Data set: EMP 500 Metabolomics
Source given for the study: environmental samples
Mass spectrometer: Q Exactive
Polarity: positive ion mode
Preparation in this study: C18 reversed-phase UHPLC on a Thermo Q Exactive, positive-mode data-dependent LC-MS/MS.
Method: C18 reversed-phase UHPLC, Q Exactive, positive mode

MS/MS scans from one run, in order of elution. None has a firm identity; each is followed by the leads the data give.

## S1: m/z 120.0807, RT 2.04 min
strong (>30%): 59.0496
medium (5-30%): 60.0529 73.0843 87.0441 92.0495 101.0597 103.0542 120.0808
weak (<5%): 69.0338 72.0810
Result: Best ion formula, uncertain: C8H10N+. Some main peaks are unassigned, so the spectrum may be mixed.

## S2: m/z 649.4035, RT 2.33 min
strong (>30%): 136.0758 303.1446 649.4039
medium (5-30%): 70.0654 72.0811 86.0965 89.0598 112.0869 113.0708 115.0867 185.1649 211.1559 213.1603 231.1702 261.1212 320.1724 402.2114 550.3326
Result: Small ions: 136.0758 C8H10NO+, 115.0867 C5H11N2O+, 113.0708 C5H9N2O+, 112.0869 C5H10N3+, 89.0598 C4H9O2+, 86.0965 C5H12N+, 72.0811 C4H10N+, 70.0654 C4H8N+. Tentative formulas, best first: C35H57N2O9+, score 0.12. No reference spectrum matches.

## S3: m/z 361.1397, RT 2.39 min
strong (>30%): 70.0654 [C4H8N+] 86.0965 [C5H12N+] 153.1275 [C10H17O+] 158.1177 [C8H16NO2+] 160.0220 239.0275 241.0434 242.0462 254.2112 255.1126 [C15H15N2O2+] 273.1233 [C15H17N2O3+] 283.1076 [C16H15N2O3+] 301.1169 [C16H17N2O4+] 328.2473 342.0546 342.2272 342.2647 343.0567
Result: Ion C18H21N2O6+, likely [M+H]+ of C18H20N2O6; structure open. This scan alone may not settle the call.

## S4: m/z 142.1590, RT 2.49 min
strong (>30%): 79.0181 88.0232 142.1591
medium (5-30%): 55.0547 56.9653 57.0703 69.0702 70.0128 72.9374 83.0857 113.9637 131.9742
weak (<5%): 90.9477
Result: Composition C9H20N+; not identified further. Some main peaks are unassigned, so the spectrum may be mixed.

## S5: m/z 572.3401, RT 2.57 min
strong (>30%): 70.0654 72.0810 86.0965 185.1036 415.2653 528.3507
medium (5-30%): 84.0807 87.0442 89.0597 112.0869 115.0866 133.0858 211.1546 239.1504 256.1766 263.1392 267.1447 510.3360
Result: Mass differences fit CO2 to 528.3507. Small ions: 115.0866 C5H11N2O+, 112.0869 C5H10N3+, 89.0597 C4H9O2+, 87.0442 C4H7O2+, 86.0965 C5H12N+, 84.0807 C5H10N+, 72.0810 C4H10N+, 70.0654 C4H8N+. Formula: undetermined. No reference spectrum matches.

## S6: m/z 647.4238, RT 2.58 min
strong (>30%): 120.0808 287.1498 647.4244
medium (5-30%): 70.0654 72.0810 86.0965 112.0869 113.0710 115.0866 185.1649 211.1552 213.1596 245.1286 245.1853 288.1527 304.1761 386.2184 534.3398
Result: Small ions: 120.0808 C8H10N+, 115.0866 C5H11N2O+, 113.0710 C5H9N2O+, 112.0869 C5H10N3+, 86.0965 C5H12N+, 72.0810 C4H10N+, 70.0654 C4H8N+. Formula: undetermined. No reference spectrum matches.

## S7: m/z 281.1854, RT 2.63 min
strong (>30%): 72.0810 [C4H10N+] 91.0542 [C7H7+] 118.0863 [C5H12NO2+] 190.1227 [C12H16NO+] 236.1279 [C13H18NO3+]
medium (5-30%): 95.0854 [C7H11+] 218.1176 [C13H16NO2+] 237.1125 259.0850 263.2117 281.1850 [C15H25N2O3+ precursor]
weak (<5%): 81.0699 [C6H9+] 93.0699 [C7H9+] 107.0857 [C8H11+] 191.1258 241.0749 277.0952
Result: Ion C15H25N2O3+, likely [M+H]+ of C15H24N2O3; structure open.

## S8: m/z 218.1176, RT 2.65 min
strong (>30%): 72.0811 [C4H10N+]
medium (5-30%): 55.0547 [C4H7+] 57.0704 [C4H9+] 71.0858 [C5H11+] 86.0966 [C5H12N+] 87.0998 91.0542 [C7H7+] 99.0806 [C6H11O+] 142.1228 144.0809 [C10H10N+] 147.0807 [C10H11O+] 159.1170 [C12H15+] 190.1224 [C12H16NO+]
weak (<5%): 107.0856 [C8H11+] 173.1323 201.1279
Result: Ion C13H16NO2+, likely [M+H]+ of C13H15NO2; structure open.
